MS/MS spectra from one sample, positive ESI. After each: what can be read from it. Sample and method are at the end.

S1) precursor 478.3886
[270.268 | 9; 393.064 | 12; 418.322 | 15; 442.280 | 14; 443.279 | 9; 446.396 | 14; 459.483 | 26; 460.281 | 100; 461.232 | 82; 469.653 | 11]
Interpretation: Best ion formula, uncertain: C29H52NO4+. A better scan would help confirm this. Some main peaks are unassigned, so the spectrum may be mixed. Eluted at 720 s.

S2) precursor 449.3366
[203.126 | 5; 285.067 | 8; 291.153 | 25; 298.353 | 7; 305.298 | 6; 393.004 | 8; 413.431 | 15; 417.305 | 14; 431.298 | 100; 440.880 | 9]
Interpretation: Best ion formula, uncertain: C26H45N2O4+. A better scan would help confirm this. Some main peaks are unassigned, so the spectrum may be mixed. Eluted at 724 s.

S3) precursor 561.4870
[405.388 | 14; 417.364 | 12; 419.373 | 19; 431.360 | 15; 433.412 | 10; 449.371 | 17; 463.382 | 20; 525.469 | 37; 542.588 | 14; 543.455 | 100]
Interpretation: The ion is C36H65O4+. A better scan would help confirm this. Some main peaks are unassigned, so the spectrum may be mixed. Eluted at 727 s.

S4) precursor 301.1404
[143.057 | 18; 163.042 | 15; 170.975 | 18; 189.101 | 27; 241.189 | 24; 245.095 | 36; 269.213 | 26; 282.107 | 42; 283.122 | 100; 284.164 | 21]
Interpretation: The ion is C16H22NaO4+. Another ion of the same compound would help confirm this. Eluted at 729 s.

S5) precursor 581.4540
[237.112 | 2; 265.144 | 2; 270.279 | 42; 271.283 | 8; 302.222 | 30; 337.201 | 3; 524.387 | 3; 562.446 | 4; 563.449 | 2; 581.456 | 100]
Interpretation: Best ion formula, uncertain: C36H62NaO4+. Another ion of the same compound would help confirm this. Eluted at 732 s.

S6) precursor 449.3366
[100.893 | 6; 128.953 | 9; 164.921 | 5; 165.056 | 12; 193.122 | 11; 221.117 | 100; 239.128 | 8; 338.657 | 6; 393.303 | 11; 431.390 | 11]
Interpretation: Best ion formula, uncertain: C26H45N2O4+. Eluted at 736 s.
Peak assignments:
- 193.122: C12H17O2+
- 221.117: C13H17O3+
- 239.128: C13H19O4+
Candidates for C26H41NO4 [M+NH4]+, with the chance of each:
- 0.09 CCCCOC(=O)c1cc(C(C)NC(=O)CCC2CCCCC2)ccc1OCCCC
- 0.91 not listed

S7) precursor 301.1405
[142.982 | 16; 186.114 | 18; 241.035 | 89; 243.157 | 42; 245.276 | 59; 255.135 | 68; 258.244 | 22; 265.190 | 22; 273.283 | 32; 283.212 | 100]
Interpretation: Best ion formula, uncertain: C16H22NaO4+. A better scan would help confirm this. Eluted at 749 s.

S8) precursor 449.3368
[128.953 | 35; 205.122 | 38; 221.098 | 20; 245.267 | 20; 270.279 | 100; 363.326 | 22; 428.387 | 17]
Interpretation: Best ion formula, uncertain: C26H45N2O4+. Eluted at 752 s.
Peak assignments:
- 205.122: C13H17O2+
- 270.279: C17H36NO+
- 363.326: C24H43O2+ loss of C2H2N2O2
Candidates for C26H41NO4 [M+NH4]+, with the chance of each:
- 0.11 CC=C(CCCCCCCCCCC1(C)CCc2c(C)c(O)c(C)c(C)c2O1)[N+](=O)[O-]
- 0.05 Cc1c(C)c2c(c(C)c1O)CCC(C)(CCCCCCCCCCCC=C[N+](=O)[O-])O2
- 0.04 CCCCCCCCCC(=CCCC1(C)CCc2c(C)c(O)c(C)c(C)c2O1)[N+](=O)[O-]
- 0.03 CCCCC(=CCCCCCCCC1(C)CCc2c(C)c(O)c(C)c(C)c2O1)[N+](=O)[O-]
- 0.03 CCCCCCCCCC=C(CCC1(C)CCc2c(C)c(O)c(C)c(C)c2O1)[N+](=O)[O-]
- 0.74 not listed

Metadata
Source: Homo sapiens
Material: plasma
Extract: modified Folch chloroform/methanol
Method: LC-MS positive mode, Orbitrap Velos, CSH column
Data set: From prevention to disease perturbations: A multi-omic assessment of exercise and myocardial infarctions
